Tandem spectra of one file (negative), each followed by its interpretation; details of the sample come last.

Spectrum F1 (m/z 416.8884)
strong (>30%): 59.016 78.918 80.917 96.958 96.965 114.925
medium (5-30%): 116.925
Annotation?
Likely inorganic or metal-containing ion. This scan alone may not settle the call. Eluted at 0.3 min. CE 30.

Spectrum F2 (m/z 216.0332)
strong (>30%): 69.976 [C2NS-] 113.965 [C3NO2S-] 143.005
What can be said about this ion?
Best ion formula, uncertain: C8H10NO4S-. Eluted at 0.4 min. CE 30.

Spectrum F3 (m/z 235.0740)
strong (>30%): 65.999 [C3NO-] 90.022 91.030 [C5H3N2-] 112.040 [C5H6NO2- (*C(C#N)C(=O)OCC)] 163.051 [C8H7N2O2-]
medium (5-30%): 89.014 118.017 235.072 [C11H11N2O4- (precursor)]
weak (<5%): 135.020 161.035 [C8H5N2O2-]
What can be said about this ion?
Likely diethyl (E)-2,4-dicyanopent-2-enedioate, CCOC(=O)C(C#N)=CC(C#N)C(=O)OCC (C11H12N2O4, [M-H]-). Likely class: Carboxylic acids and derivatives. Eluted at 0.4 min. CE 30.
Chance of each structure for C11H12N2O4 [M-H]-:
- diethyl (E)-2,4-dicyanopent-2-enedioate, CCOC(=O)C(C#N)=CC(C#N)C(=O)OCC (0.73)
- not listed (0.27)

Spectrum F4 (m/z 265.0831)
strong (>30%): 65.999 [C3NO-] 140.035 [C6H6NO3-]
medium (5-30%): 96.959 112.003 [C4H2NO3-] 112.040 [C5H6NO2-]
Which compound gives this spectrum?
Best ion formula, uncertain: C12H13N2O5-. This ion alone may not settle the call. Eluted at 0.4 min. CE 30.

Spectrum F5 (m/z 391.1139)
strong (>30%): 65.999 [C3NO-] 112.040 [C5H6NO2-] 178.050 [C9H8NO3-] 190.051 [C10H8NO3-] 206.046 [C10H8NO4-] 234.041 [C11H8NO5-]
medium (5-30%): 113.043 176.034 [C9H6NO3-] 222.077 [C11H12NO4-] 248.056 [C12H10NO5-]
Identity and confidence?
Ion C18H19N2O8-, likely [M-H]- of C18H20N2O8; structure open. Eluted at 0.4 min. CE 30.

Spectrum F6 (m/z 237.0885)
strong (>30%): 65.999 [C3NO-]
medium (5-30%): 90.022 96.960 112.041 [C5H6NO2-] 114.047 136.002 157.020
weak (<5%): 108.003
Which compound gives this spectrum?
Ion C11H13N2O4-, likely [M-H]- of C11H14N2O4; structure open. This scan alone may not settle the call. Eluted at 0.4 min. CE 30.

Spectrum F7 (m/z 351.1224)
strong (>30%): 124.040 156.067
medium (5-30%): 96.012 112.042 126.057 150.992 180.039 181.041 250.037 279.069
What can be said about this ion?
Low-mass fragments fit 112.042 C5H6NO2-. Formula candidates: C13H23N2O7S- (91% of fragment height). Eluted at 0.4 min. CE 30.

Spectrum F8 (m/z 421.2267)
strong (>30%): 80.965 [HO3S-] 421.229 [C20H37O7S- (precursor)]
Annotation?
Tentatively Docusate, CCCCC(CC)COC(=O)CC(C(=O)OCC(CC)CCCC)S(=O)(=O)O (C20H38O7S, [M-H]-). Likely class: Fatty Acyls. Eluted at 0.4 min. CE 30.
Chance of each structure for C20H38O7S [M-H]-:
- Docusate, CCCCC(CC)COC(=O)CC(C(=O)OCC(CC)CCCC)S(=O)(=O)O (0.52)
- CC(COC(=O)CC(C(=O)OCC(C)CC(C)(C)C)S(=O)(=O)O)CC(C)(C)C (0.09)
- 1,4-dioctoxy-1,4-dioxobutane-2-sulfonic acid, CCCCCCCCOC(=O)CC(C(=O)OCCCCCCCC)S(=O)(=O)O (0.08)
- 1,4-di(octan-4-yloxy)-1,4-dioxobutane-2-sulfonic acid, CCCCC(CCC)OC(=O)CC(C(=O)OC(CCC)CCCC)S(=O)(=O)O (0.05)
- 1,4-di(octan-2-yloxy)-1,4-dioxobutane-2-sulfonic acid, CCCCCCC(C)OC(=O)CC(C(=O)OC(C)CCCCCC)S(=O)(=O)O (0.04)
- not listed (0.22)

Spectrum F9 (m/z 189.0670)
strong (>30%): 64.019 [C4H2N-] 115.031
medium (5-30%): 88.016 90.035 [C6H4N-]
Identity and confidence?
Best ion formula, uncertain: C10H9N2O2-. Eluted at 0.4 min. CE 30.

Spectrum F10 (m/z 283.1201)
strong (>30%): 65.999 [C3NO-] 96.959 112.041 [C5H6NO2-] 138.054
medium (5-30%): 66.036 [C4H4N-] 131.063 133.076 [C8H9N2-] 163.021 210.070 229.104
Which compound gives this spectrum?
Best ion formula, uncertain: C15H15N4O2-. Eluted at 0.4 min. CE 30.

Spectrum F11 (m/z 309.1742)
strong (>30%): 309.174 [C14H29O5S- (precursor)]
medium (5-30%): 96.960 [HO4S-]
weak (<5%): 65.998 79.958 98.026 112.040 120.008 122.978 137.982 263.129 [C12H23O4S-]
Best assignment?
Likely C12-ae1s (tentative), CCCCCCCCCCCCOCCOS(=O)(=O)O or a close isomer (C14H30O5S, [M-H]-). Eluted at 0.4 min. CE 30.
Chance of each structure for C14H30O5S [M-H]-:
- C12-ae1s (tentative), CCCCCCCCCCCCOCCOS(=O)(=O)O (0.79)
- not listed (0.21)

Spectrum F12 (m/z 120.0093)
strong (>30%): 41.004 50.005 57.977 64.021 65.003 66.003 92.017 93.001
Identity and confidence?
Best ion formula, uncertain: C6H2NO2-. This ion alone may not settle the call. Much of the strong signal is not assigned to this ion. Eluted at 0.4 min. CE 30.

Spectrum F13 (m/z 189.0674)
strong (>30%): 64.019 [C4H2N-] 115.028
medium (5-30%): 88.005 143.022
Best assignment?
Best ion formula, uncertain: C10H9N2O2-. Eluted at 0.4 min. CE 30.

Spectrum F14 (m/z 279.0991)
strong (>30%): 64.019 [C4H2N-] 65.999 [C3NO-] 162.055 [C9H8NO2-]
medium (5-30%): 52.020 [C3H2N-] 90.033 96.961 112.041 [C5H6NO2-] 120.008 143.024 154.049
Annotation?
Ion C13H15N2O5-, likely [M-H]- of C13H16N2O5; structure open. Eluted at 0.4 min. CE 30.

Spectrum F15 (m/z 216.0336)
strong (>30%): 69.976 [C2NS-] 113.965 [C3NO2S-] 143.005
weak (<5%): 126.906
What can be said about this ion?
Best ion formula, uncertain: C8H10NO4S-. Eluted at 0.4 min. CE 30.

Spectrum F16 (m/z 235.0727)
strong (>30%): 65.999 [C3NO-] 90.022 112.040 [C5H6NO2-]
medium (5-30%): 89.014 91.029 [C5H3N2-] 96.959 118.017 135.020 163.053 235.070 [C11H11N2O4- (precursor)]
Which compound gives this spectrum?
Best ion formula, uncertain: C11H11N2O4-. Likely class: Carboxylic acids and derivatives. Eluted at 0.4 min. CE 30.

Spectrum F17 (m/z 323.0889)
strong (>30%): 65.999 [C3NO-] 112.041 [C5H6NO2-] 120.010
medium (5-30%): 166.050 [C8H8NO3-]
weak (<5%): 108.009
What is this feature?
Best ion formula, uncertain: C14H15N2O7-. Eluted at 0.4 min. CE 30.

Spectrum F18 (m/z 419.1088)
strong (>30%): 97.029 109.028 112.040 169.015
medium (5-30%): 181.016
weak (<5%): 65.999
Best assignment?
Formula candidates: C19H19N2O9- (94% of fragment height); C20H20FN2O5S- (100% of fragment height). Eluted at 0.4 min. CE 30.

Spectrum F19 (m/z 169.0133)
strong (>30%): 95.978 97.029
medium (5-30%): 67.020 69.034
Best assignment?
Composition C7H5O5-; not identified further. This scan alone may not settle the call. Much of the strong signal is not assigned to this ion. Eluted at 0.4 min. CE 30.

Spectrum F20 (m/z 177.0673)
strong (>30%): 52.019 [C3H2N-]
Best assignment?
Best ion formula, uncertain: C9H9N2O2-. Eluted at 0.4 min. CE 30.

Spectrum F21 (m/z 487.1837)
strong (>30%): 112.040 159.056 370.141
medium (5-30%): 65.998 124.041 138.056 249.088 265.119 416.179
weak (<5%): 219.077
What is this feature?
Formula candidates: C23H27N4O8- (100% of fragment height). Eluted at 0.4 min. CE 30.

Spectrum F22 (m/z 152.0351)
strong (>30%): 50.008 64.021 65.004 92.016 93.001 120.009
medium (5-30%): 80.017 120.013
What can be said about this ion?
Composition C7H6NO3-; not identified further. This ion alone may not settle the call. Much of the strong signal is not assigned to this ion. Eluted at 0.5 min. CE 30.

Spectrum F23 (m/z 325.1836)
strong (>30%): 325.183 [C18H29O3S- (precursor)]
medium (5-30%): 183.011 [C8H7O3S-]
weak (<5%): 66.000 96.959 112.041 184.019
What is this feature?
[M-H]- of C18H30O3S; a weak lead is Dodecylbenzenesulfonic acid, CCCCCCCCCCCCc1ccc(S(=O)(=O)O)cc1 or something close to it. Likely class: Benzene and substituted derivatives. Eluted at 0.5 min. CE 30.
Chance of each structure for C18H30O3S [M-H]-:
- Dodecylbenzenesulfonic acid, CCCCCCCCCCCCc1ccc(S(=O)(=O)O)cc1 (0.60)
- 4-dodecan-3-ylbenzenesulfonic acid, CCCCCCCCCC(CC)c1ccc(S(=O)(=O)O)cc1 (0.07)
- not listed (0.33)

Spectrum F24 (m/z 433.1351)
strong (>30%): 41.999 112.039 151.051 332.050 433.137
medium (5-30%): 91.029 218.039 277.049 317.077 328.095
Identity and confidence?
Formula candidates: C19H21N4O8- (100% of fragment height). Eluted at 0.5 min. CE 30.

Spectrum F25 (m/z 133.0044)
strong (>30%): 50.004 [C3N-]
medium (5-30%): 77.014 [C4HN2-] 133.004 [C6HN2O2- (precursor)]
Identity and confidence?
Best ion formula, uncertain: C6HN2O2-. Eluted at 0.5 min. CE 30.

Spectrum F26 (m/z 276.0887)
strong (>30%): 96.960 174.055 [C10H8NO2-] 188.036 [C10H6NO3-] 216.068 [C12H10NO3-]
medium (5-30%): 79.962 112.038 129.059 146.024 159.039 172.040 [C10H6NO2-]
Which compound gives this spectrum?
Best ion formula, uncertain: C14H14NO5-. Eluted at 0.5 min. CE 30.

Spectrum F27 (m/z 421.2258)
strong (>30%): 80.965 [HO3S-] 421.223 [C20H37O7S- (precursor)]
medium (5-30%): 97.029 [C5H5O2-] 112.039 339.201 [C19H31O3S-]
weak (<5%): 66.002 169.010 170.019 262.038
What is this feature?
Ion C20H37O7S-, likely [M-H]- of C20H38O7S; structure open. Likely class: Fatty Acyls. This scan alone may not settle the call. Eluted at 0.5 min. CE 30.
Chance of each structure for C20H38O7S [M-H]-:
- Docusate, CCCCC(CC)COC(=O)CC(C(=O)OCC(CC)CCCC)S(=O)(=O)O (0.30)
- CC(COC(=O)CC(C(=O)OCC(C)CC(C)(C)C)S(=O)(=O)O)CC(C)(C)C (0.08)
- 1,4-dioctoxy-1,4-dioxobutane-2-sulfonic acid, CCCCCCCCOC(=O)CC(C(=O)OCCCCCCCC)S(=O)(=O)O (0.07)
- 1,4-di(octan-4-yloxy)-1,4-dioxobutane-2-sulfonic acid, CCCCC(CCC)OC(=O)CC(C(=O)OC(CCC)CCCC)S(=O)(=O)O (0.04)
- 1,4-di(octan-2-yloxy)-1,4-dioxobutane-2-sulfonic acid, CCCCCCC(C)OC(=O)CC(C(=O)OC(C)CCCCCC)S(=O)(=O)O (0.03)
- not listed (0.48)

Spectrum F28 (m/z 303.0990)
strong (>30%): 174.055 [C10H8NO2-] 216.066 [C12H10NO3-]
medium (5-30%): 128.052 [C9H6N-] 144.045 [C9H6NO-] 172.040 [C10H6NO2-] 188.037 188.070 [C11H10NO2-] 200.036 [C11H6NO3-] 219.066 [C12H11O4-] 246.075 [C13H12NO4-]
What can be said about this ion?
Ion C15H15N2O5-, likely [M-H]- of C15H16N2O5; structure open. Eluted at 0.5 min. CE 30.

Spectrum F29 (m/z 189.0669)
strong (>30%): 64.018 [C4H2N-] 115.032 143.026
medium (5-30%): 79.957 89.027 90.034 [C6H4N-] 108.019 126.907
What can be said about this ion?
Best ion formula, uncertain: C10H9N2O2-. Eluted at 0.5 min. CE 30.

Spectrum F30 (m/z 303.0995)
strong (>30%): 143.025 144.045 [C9H6NO-] 146.027 156.045 [C10H6NO-] 172.039 [C10H6NO2-] 173.034 [C9H5N2O2-] 174.056 [C10H8NO2-] 200.036 [C11H6NO3-] 216.065 [C12H10NO3-]
medium (5-30%): 127.030
Identity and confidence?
Ion C15H15N2O5-, likely [M-H]- of C15H16N2O5; structure open. This scan alone may not settle the call. Eluted at 0.5 min. CE 30.

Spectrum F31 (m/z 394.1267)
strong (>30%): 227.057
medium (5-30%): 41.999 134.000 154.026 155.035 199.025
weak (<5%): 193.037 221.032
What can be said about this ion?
Formula candidates: C17H20N3O8- (100% of fragment height). Eluted at 0.5 min. CE 30.

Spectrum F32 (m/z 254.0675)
strong (>30%): 65.998 [C3NO-] 108.003 125.997 126.034 154.026 155.034 [C7H7O4-] 227.059
medium (5-30%): 59.015 [C2H3O2-] 96.959 180.039
Which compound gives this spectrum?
Best ion formula, uncertain: C11H12NO6-. This scan alone may not settle the call. Eluted at 0.5 min. CE 30.

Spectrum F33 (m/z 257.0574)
strong (>30%): 127.033 156.045 [C10H6NO-] 169.041
medium (5-30%): 115.033 143.025 158.011 171.016 172.033 181.041 199.014
Identity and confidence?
Ion C13H9N2O4-, likely [M-H]- of C13H10N2O4; structure open. This scan alone may not settle the call. Eluted at 0.5 min. CE 30.
Chance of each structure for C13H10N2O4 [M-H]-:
- Thalidomide, O=C1N=C(O)CCC1N1C(=O)c2ccccc2C1=O (0.31)
- COC(=O)C1C(=O)N(CC#N)C(=O)c2ccccc21 (0.06)
- not listed (0.63)

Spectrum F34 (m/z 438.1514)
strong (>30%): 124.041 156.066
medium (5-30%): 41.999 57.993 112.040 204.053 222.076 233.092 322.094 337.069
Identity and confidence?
Low-mass fragments fit 112.040 C5H6NO2-. Formula candidates: C19H24N3O9- (100% of fragment height). Eluted at 0.5 min. CE 30.

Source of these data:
MS platform: ABI Sciex 6600 TripleTOF
Method: HILIC, negative mode
Run type: pooled QC
Sample metadata: sample source: holobiont; material: Holobiont; chromatography: HILIC; ACQUITY UPLC BEH Amide (100 x 2.1mm,1.7um)
Dataset: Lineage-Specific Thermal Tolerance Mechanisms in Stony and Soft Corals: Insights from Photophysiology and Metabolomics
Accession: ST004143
